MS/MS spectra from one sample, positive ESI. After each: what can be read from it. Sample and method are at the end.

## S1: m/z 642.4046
strong (>30%): 509.3323 [C26H45N4O6+] 194.1173 [C11H16NO2+] 481.3375
medium (5-30%): 86.0963 [C5H12N+] 368.2534 [C19H34N3O4+] 100.1119 [C6H14N+] 521.3323 [C27H45N4O6+] 212.1277 [C11H18NO3+] 612.3943 [C30H54N5O8+] 510.3352
Result: Best ion formula, uncertain: C31H56N5O9+. A better scan would help confirm this. Confidence 0.71. tR 4.3 min.

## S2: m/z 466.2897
strong (>30%): 100.1119 [C6H14N+] 208.0965 [C11H14NO3+]
medium (5-30%): 180.1015 [C10H14NO2+] 293.1855 [C16H25N2O3+] 466.2900 [precursor] 198.1122 [C10H16NO3+] 70.0651 [C4H8N+] 321.1801 [C17H25N2O4+] 226.1069 [C11H16NO4+] 212.1277 [C11H18NO3+]
Result: Best ion formula, uncertain: C24H40N3O6+. Confidence 0.77. tR 4.4 min.

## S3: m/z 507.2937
strong (>30%): 363.2158 [C21H31O5+] 275.1274 [C16H19O4+] 189.0907 [C12H13O2+] 217.1219 [C14H17O2+] 293.1379 [C16H21O5+] 127.0776 345.2053 [C21H29O4+] 229.1219 [C15H17O2+] 71.0510
medium (5-30%): 161.0984
Result: Best ion formula, uncertain: C28H43O8+. Confidence 0.81. tR 4.4 min.

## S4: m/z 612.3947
strong (>30%): 86.0963 [C5H12N+] 212.1278 [C11H18NO3+] 438.2953 [C23H40N3O5+] 184.1329 [C10H18NO2+]
medium (5-30%): 194.1175 [C11H16NO2+] 439.2937 [C27H39N2O3+] 100.1119 [C6H14N+] 70.0651 [C4H8N+] 612.3930 [precursor] 467.2859 [C23H39N4O6+]
Result: Likely formula C30H53N5O8 ([M+H]+, ion C30H54N5O8+). Confidence 0.85. tR 4.4 min.

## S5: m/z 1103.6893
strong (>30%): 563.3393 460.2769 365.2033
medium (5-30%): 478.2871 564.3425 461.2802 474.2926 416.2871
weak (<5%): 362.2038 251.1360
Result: Best ion formula, uncertain: C54H96N8NaO14+. Much of the strong signal is not assigned to this ion. tR 4.6 min.

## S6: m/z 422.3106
strong (>30%): 277.2158 [C18H29O2+] 177.0881 81.0698 [C6H9+] 189.1119 [C9H17O4+] 207.0986 173.1172 [C9H17O3+] 195.1375 [C12H19O2+] 125.0959 [C8H13O+] 99.0803 [C6H11O+] 67.0543 [C5H7+]
Result: Likely the lipid MG 18:1;O3 (C21H40O7, [M+NH4]+). Confidence 0.82. tR 4.5 min.

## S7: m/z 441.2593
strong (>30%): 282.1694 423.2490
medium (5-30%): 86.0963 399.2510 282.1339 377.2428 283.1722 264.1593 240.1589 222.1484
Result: Ranked ion formulas (unconfirmed): C22H37N2O7+ (score 0.42, explains 82%). Losses from the precursor: H2O to 423.2490, CH2O2 + H2O to 377.2428. By mass alone: 86.0963 C5H12N+. Often a marker: 86.0963 (leucine or isoleucine immonium); isomers are possible. tR 4.5 min.

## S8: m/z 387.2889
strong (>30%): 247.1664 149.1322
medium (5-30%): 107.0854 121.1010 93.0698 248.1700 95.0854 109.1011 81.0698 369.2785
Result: Best ion formula, uncertain: C25H39O3+. A better scan would help confirm this. tR 4.5 min.

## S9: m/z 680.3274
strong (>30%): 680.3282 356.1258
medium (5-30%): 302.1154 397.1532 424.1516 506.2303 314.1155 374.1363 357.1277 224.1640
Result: No annotation. tR 4.6 min.

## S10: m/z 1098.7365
strong (>30%): 438.2949 [C23H40N3O5+] 212.1276 [C11H18NO3+] 86.0962 [C5H12N+]
medium (5-30%): 452.3105 [C24H42N3O5+] 100.1119 [C6H14N+] 439.2981 184.1327 [C10H18NO2+] 325.2113 [C17H29N2O4+]
weak (<5%): 453.3138 297.2164
Result: Best ion formula, uncertain: C54H100N9O14+. This ion alone may not settle the call. Confidence 0.84. tR 4.6 min.

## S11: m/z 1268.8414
strong (>30%): 452.3104 [C24H42N3O5+] 100.1118 [C6H14N+] 212.1275 [C11H18NO3+]
medium (5-30%): 537.3633 453.3135 184.1327 [C10H18NO2+] 325.2112 [C17H29N2O4+]
weak (<5%): 538.3663 297.2162
Result: Likely formula C31H55N5O8 ([2M+NH4]+, ion C62H114N11O16+). This ion alone may not settle the call. Confidence 0.83. tR 4.6 min.

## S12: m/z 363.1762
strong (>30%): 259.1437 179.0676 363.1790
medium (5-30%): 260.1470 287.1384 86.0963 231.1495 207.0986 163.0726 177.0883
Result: By mass alone: 86.0963 C5H12N+. Often a marker: 86.0963 (leucine or isoleucine immonium); isomers are possible. tR 4.3 min.

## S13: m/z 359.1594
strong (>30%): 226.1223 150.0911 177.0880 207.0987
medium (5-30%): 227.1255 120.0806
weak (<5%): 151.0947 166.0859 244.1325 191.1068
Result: By mass alone: 150.0911 C9H12NO+, 120.0806 C8H10N+. tR 4.5 min.

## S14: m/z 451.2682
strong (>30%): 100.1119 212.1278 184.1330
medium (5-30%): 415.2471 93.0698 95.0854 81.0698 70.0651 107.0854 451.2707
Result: Ranked ion formulas (unconfirmed): C26H35N4O3+ (score 0.13, explains 100%). Losses from the precursor: 2 H2O to 415.2471. By mass alone: 107.0854 C8H11+, 100.1119 C6H14N+, 95.0854 C7H11+, 93.0698 C7H9+, 81.0698 C6H9+, 70.0651 C4H8N+. Often a marker: 70.0651 (proline immonium); isomers are possible. tR 4.5 min.

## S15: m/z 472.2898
strong (>30%): 216.1227 [C10H18NO4+] 258.1696 [C13H24NO4+] 472.2900 [precursor] 123.1166 [C9H15+]
medium (5-30%): 159.0649 [C7H11O4+] 101.0232 [C4H5O3+] 81.0698 [C6H9+] 102.0912 [C5H12NO+] 84.0807 [C5H10N+] 201.1118 [C10H17O4+]
Result: Best ion formula, uncertain: C24H42NO8+. A better scan would help confirm this. Confidence 0.77. tR 4.5 min.

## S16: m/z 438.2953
strong (>30%): 86.0962 [C5H12N+] 212.1276 [C11H18NO3+] 184.1328 [C10H18NO2+]
medium (5-30%): 70.0650 [C4H8N+] 317.0799 100.1118 [C6H14N+] 438.2958 [precursor] 289.0853 213.1310 325.2113 [C17H29N2O4+]
Result: Likely formula C23H39N3O5 ([M+H]+, ion C23H40N3O5+). Confidence 0.82. tR 4.3 min.

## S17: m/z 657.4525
strong (>30%): 438.2952 [C23H40N3O5+] 86.0963 [C5H12N+] 212.1277 [C11H18NO3+]
medium (5-30%): 184.1329 [C10H18NO2+] 439.2985 523.3489 [C27H47N4O6+] 325.2115 [C17H29N2O4+] 70.0650 [C4H8N+] 100.1119 [C6H14N+]
weak (<5%): 297.2164 [C16H29N2O3+]
Result: Best ion formula, uncertain: C32H61N6O8+. Confidence 0.73. tR 4.4 min.

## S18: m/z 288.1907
strong (>30%): 100.1119 [C6H14N+]
medium (5-30%): 114.0548 [C5H8NO2+] 161.0917 [C6H13N2O3+] 113.0595 [C6H9O2+] 288.1910 [precursor] 86.0599 [C4H8NO+] 245.1040
weak (<5%): 58.0653 [C3H8N+] 101.1152
Result: Likely formula C13H25N3O4 ([M+H]+, ion C13H26N3O4+). Class: Carboxylic acids and derivatives. Confidence 0.80. tR 4.6 min.

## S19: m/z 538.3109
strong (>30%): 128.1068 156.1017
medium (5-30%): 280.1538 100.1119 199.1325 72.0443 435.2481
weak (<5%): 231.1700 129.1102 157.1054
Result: Ranked ion formulas (unconfirmed): C27H44N3O8+ (score 0.64, explains 88%). Assuming C27H44N3O8+: assigned ions: 435.2481 C23H35N2O6+, 280.1538 C15H22NO4+, 231.1700 C11H23N2O3+, 199.1325 C11H19O3+, 156.1017 C8H14NO2+, 128.1068 C7H14NO+, 100.1119 C6H14N+, 72.0443 C3H6NO+. tR 4.4 min.

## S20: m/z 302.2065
strong (>30%): 100.1119 [C6H14N+] 175.1074 [C7H15N2O3+] 114.0548 [C5H8NO2+]
medium (5-30%): 58.0653 [C3H8N+] 86.0599 [C4H8NO+] 302.2068 [precursor]
weak (<5%): 213.1593 [C11H21N2O2+] 101.1152
Result: Likely formula C14H27N3O4 ([M+H]+, ion C14H28N3O4+). Confidence 0.79. tR 4.6 min.

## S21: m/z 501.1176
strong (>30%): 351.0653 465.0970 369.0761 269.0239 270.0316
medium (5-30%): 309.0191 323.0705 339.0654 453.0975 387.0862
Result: Losses from the precursor: 2 H2O to 465.0970, C5H8O4 to 369.0761, C6H10O5 to 339.0654. tR 4.4 min.

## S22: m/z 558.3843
strong (>30%): 100.1119 [C6H14N+] 452.3107 [C24H42N3O5+] 212.1277 [C11H18NO3+] 438.2953 [C23H40N3O5+]
medium (5-30%): 184.1329 [C10H18NO2+] 86.0963 [C5H12N+] 224.0774 [C8H10N5O3+] 378.2354 453.3137 70.0649 [C4H8N+]
Result: Best ion formula, uncertain: C27H52N5O7+. Confidence 0.67. tR 4.6 min.

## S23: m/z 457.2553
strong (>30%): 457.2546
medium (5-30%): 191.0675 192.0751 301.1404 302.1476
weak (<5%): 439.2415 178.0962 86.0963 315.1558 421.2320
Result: By mass alone: 86.0963 C5H12N+. tR 4.3 min.

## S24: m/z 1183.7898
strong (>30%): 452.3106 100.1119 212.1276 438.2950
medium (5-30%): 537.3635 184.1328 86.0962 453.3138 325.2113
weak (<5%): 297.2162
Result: By mass alone: 100.1119 C6H14N+, 86.0962 C5H12N+. tR 4.6 min.

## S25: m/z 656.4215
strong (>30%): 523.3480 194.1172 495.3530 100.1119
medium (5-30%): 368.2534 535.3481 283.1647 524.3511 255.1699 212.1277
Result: By mass alone: 100.1119 C6H14N+. tR 4.5 min.

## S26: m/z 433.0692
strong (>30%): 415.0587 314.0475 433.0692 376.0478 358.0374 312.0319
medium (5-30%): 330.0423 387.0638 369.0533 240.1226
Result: Likely iron adduct ion: FeC18H21N2O7+. Confidence 0.57. tR 4.5 min.

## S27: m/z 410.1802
strong (>30%): 119.0490 [C8H7O+] 81.0334 [C5H5O+] 123.0802 [C8H11O+] 95.0490 [C6H7O+] 105.0697 [C8H9+] 133.0646 [C9H9O+] 169.0856 [C9H13O3+]
medium (5-30%): 93.0698 [C7H9+] 179.0699 [C10H11O3+] 91.0541 [C7H7+]
Result: Best ion formula, uncertain: C20H28NO8+. Confidence 0.63. tR 4.5 min.
Candidates for C20H24O8 [M+NH4]+, with the chance of each: Vermiculine, CC(=O)CC1CCC(=O)C=CC(=O)OC(CC(C)=O)CCC(=O)C=CC(=O)O1 0.21; Vermiculinic acid, CC(=O)C=CCCC(=O)C=CC(=O)OC(CCC(=O)C=CC(=O)O)CC(C)=O 0.13; something else 0.66

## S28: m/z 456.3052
strong (>30%): 212.1278 [C11H18NO3+] 184.1329 [C10H18NO2+] 100.1119 [C6H14N+] 70.0651 [C4H8N+] 101.1152
medium (5-30%): 86.0963 [C5H12N+] 213.1312 214.1333 185.1365 132.1017 [C6H14NO2+]
Result: Likely formula C23H41N3O6 ([M+H]+, ion C23H42N3O6+). Class: Carboxylic acids and derivatives. Confidence 0.81. tR 4.6 min.

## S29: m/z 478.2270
strong (>30%): 345.1899 [C17H29O7+] 327.1794 [C17H27O6+] 235.1689 [C15H23O2+] 89.0232 [C3H5O3+] 281.1750 [C16H25O4+] 263.1639 [C16H23O3+] 291.1585 245.1532 [C16H21O2+] 309.1688 [C17H25O5+]
medium (5-30%): 253.1797 [C15H25O3+]
Result: Tentatively O=C(O)CC(O)C(=O)OCCCCCCCCCCC(C(=O)O)C1(C(=O)O)CCC(=O)O1 or a related isomer (C21H32O11, [M+NH4]+). Confidence 0.65. tR 4.3 min.
Candidates for C21H32O11 [M+NH4]+, with the chance of each: O=C(O)CC(O)C(=O)OCCCCCCCCCCC(C(=O)O)C1(C(=O)O)CCC(=O)O1 0.65; O=C(CC(O)C(=O)O)OCCCCCCCCCCC(C(=O)O)C1(C(=O)O)CCC(=O)O1 (in silico) 0.04; something else 0.31

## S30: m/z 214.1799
strong (>30%): 172.0966 95.0854 [C7H11+] 81.0698 [C6H9+] 161.1322 [C12H17+]
medium (5-30%): 179.1428 [C12H19O+] 85.0647 [C5H9O+] 67.0543 [C5H7+] 109.1010 [C8H13+] 83.0854 [C6H11+] 69.0699 [C5H9+]
Result: The ion is C12H24NO2+. Confidence 0.99. tR 4.5 min.

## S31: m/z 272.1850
strong (>30%): 236.1641 [C14H22NO2+] 254.1747 [C14H24NO3+] 62.0602 [C2H8NO+] 193.1221 [C12H17O2+]
medium (5-30%): 272.1855 [precursor] 147.1166 [C11H15+] 133.1010 [C10H13+] 151.1116 [C10H15O+] 208.1693 [C13H22NO+] 237.1676
Result: A weak lead: NAE 12:2;O2, C14H25NO4, [M+H]+. Confidence 0.52. tR 4.6 min.

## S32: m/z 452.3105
strong (>30%): 100.1119 [C6H14N+] 212.1278 [C11H18NO3+] 184.1329 [C10H18NO2+]
medium (5-30%): 70.0651 [C4H8N+] 452.3134 [precursor] 93.0697 [C7H9+]
weak (<5%): 95.0854 [C7H11+] 81.0698 [C6H9+] 213.1307 107.0853
Result: Likely formula C24H41N3O5 ([M+H]+, ion C24H42N3O5+). Class: Peptidomimetics. Confidence 0.78. tR 4.4 min.

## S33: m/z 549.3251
strong (>30%): 549.3251 [precursor]
medium (5-30%): 460.2773 [C23H39N3NaO5+] 446.2614 [C22H37N3NaO5+] 351.1881 86.0962 [C5H12N+] 464.2718 [C22H39N3NaO6+] 365.2036 362.2041 [C17H29N3NaO4+] 212.1277 [C11H18NO3+] 416.2871 [C22H39N3NaO3+]
Result: Best ion formula, uncertain: C26H46N4NaO7+. Confidence 0.59. tR 4.4 min.

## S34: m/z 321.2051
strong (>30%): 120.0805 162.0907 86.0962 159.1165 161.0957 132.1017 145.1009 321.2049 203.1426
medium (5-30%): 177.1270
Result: By mass alone: 159.1165 C12H15+, 145.1009 C11H13+, 132.1017 C6H14NO2+, 120.0805 C8H10N+, 86.0962 C5H12N+. Often a marker: 120.0805 (phenylalanine immonium), 86.0962 (leucine or isoleucine immonium); isomers are possible. tR 4.3 min.

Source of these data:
Organism: Alternaria
MS platform: Q Exactive
Preparation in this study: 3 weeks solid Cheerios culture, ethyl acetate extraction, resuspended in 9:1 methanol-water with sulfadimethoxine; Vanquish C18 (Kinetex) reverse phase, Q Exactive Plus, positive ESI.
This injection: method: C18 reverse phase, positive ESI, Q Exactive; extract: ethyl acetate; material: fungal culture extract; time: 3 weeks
Data set: Chemical and Genetic Fungal Diversity
